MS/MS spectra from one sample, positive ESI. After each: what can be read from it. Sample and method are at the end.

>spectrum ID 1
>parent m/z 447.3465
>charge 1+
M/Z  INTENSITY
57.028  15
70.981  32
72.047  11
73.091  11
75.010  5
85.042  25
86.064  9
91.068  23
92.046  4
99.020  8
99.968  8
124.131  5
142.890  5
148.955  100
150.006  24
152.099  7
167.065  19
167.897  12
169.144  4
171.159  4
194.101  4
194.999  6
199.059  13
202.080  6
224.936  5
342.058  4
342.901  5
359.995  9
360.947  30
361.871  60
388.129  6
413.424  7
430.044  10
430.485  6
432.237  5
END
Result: Tentative composition C28H47O4+. Much of the strong signal is not assigned to this ion. RT = 36.2 min

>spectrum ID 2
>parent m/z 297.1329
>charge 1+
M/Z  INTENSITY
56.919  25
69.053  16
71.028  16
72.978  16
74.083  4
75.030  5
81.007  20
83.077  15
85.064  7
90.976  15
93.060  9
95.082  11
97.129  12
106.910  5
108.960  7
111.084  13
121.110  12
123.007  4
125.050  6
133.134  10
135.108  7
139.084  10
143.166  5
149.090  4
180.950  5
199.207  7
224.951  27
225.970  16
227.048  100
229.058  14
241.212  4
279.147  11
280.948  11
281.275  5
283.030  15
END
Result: Tentative composition C15H21O6+. This spectrum alone may not be enough to confirm it. Much of the strong signal is not assigned to this ion. RT = 36.2 min

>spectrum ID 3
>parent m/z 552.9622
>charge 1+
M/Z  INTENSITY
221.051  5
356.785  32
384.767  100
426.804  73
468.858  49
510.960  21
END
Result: Reads as inorganic or metal-containing ion. RT = 36.2 min

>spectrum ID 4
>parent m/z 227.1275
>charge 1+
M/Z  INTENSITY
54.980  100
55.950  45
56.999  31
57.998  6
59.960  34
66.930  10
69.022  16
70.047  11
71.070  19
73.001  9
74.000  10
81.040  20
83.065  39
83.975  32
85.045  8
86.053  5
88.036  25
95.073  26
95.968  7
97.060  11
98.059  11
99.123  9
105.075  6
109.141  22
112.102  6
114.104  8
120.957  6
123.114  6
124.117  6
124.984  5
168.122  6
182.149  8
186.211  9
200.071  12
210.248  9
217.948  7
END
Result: Tentative composition C12H19O4+. A better scan would help confirm this. Much of the strong signal is not assigned to this ion. RT = 36.2 min

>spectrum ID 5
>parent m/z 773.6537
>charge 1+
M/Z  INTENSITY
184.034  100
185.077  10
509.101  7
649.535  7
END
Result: Tentative composition C44H90N2O6P+. Much of the strong signal is not assigned to this ion. RT = 36.2 min

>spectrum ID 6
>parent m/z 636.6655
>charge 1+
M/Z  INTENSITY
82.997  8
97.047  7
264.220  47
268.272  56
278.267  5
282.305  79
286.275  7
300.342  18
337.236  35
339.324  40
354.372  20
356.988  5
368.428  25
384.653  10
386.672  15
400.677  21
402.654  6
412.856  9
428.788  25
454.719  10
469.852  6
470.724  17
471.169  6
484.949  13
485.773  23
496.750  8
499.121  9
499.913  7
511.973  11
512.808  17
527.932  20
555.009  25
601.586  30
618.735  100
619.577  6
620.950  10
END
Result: Fragment formulas: 354.372 C23H48NO+, 339.324 C22H43O2+. Tentative composition C42H86NO2+. Much of the strong signal is not assigned to this ion. RT = 36.2 min

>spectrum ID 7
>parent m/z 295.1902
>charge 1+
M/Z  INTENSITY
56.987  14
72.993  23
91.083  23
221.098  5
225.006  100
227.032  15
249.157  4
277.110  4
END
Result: Reads as siloxane background ion. A better scan would help confirm this. RT = 36.2 min

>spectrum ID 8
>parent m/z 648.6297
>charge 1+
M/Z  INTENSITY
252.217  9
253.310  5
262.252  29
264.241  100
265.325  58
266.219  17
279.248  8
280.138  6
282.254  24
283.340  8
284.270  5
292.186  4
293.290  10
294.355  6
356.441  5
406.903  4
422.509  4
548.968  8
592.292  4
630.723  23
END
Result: Tentative composition C42H82NO3+. A better scan would help confirm this. Much of the strong signal is not assigned to this ion. RT = 36.2 min

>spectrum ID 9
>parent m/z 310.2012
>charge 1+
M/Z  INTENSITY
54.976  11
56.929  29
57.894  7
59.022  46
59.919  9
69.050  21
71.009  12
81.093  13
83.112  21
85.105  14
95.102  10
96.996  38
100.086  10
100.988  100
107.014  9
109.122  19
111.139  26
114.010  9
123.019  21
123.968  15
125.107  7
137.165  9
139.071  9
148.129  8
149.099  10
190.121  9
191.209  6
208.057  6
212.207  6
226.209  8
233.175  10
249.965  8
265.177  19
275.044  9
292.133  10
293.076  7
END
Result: Tentative composition C17H28NO4+. Much of the strong signal is not assigned to this ion. RT = 36.2 min

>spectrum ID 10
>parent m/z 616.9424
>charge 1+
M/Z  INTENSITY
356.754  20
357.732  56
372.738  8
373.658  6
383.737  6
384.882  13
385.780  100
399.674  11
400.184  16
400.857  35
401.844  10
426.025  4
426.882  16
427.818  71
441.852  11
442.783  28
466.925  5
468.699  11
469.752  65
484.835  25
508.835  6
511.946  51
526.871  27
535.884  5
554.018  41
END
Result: Reads as inorganic or metal-containing ion. RT = 36.2 min

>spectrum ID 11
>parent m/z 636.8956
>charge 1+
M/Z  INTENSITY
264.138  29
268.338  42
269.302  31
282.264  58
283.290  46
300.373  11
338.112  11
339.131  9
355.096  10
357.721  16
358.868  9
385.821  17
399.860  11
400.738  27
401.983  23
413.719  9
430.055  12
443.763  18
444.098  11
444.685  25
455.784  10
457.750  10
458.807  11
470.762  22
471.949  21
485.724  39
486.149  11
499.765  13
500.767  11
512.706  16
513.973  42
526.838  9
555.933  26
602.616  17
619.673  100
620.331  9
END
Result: Reads as inorganic or metal-containing ion. RT = 36.2 min

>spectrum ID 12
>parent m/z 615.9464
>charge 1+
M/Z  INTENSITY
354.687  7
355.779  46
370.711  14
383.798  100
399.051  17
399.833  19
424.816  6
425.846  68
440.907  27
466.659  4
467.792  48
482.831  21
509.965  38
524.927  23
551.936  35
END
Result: Reads as inorganic or metal-containing ion. RT = 36.2 min

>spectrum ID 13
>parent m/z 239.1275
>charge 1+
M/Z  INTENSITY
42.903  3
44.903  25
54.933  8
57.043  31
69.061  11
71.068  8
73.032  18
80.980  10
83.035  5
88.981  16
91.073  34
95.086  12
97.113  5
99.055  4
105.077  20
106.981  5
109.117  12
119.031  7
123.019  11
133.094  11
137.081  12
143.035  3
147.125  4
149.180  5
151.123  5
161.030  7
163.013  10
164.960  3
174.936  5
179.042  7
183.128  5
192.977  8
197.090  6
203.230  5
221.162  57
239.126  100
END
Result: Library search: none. No confident formula. RT = 36.2 min

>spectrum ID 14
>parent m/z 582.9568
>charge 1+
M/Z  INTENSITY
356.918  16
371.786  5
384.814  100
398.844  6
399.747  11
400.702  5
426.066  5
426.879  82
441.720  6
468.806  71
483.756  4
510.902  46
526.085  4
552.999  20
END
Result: Reads as inorganic or metal-containing ion. RT = 36.2 min

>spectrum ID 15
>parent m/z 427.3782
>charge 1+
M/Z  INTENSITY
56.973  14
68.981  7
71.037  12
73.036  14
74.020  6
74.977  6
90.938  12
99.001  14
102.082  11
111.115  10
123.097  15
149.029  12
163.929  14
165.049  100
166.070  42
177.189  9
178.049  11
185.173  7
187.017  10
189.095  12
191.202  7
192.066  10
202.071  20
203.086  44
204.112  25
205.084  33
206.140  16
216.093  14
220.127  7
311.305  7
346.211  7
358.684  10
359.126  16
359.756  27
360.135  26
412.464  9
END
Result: Composition C26H51O4+; not identified further. A better scan would help confirm this. Much of the strong signal is not assigned to this ion. RT = 36.2 min

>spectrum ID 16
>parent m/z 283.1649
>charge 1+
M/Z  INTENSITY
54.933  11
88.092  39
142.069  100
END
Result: Tentative composition C14H23N2O4+. A better scan would help confirm this. Much of the strong signal is not assigned to this ion. RT = 36.2 min

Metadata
Sample origin: Homo sapiens
Mass spectrometer: Orbitrap Eclipse
Method: MS/MS in quadrupole linear ion trap
Material: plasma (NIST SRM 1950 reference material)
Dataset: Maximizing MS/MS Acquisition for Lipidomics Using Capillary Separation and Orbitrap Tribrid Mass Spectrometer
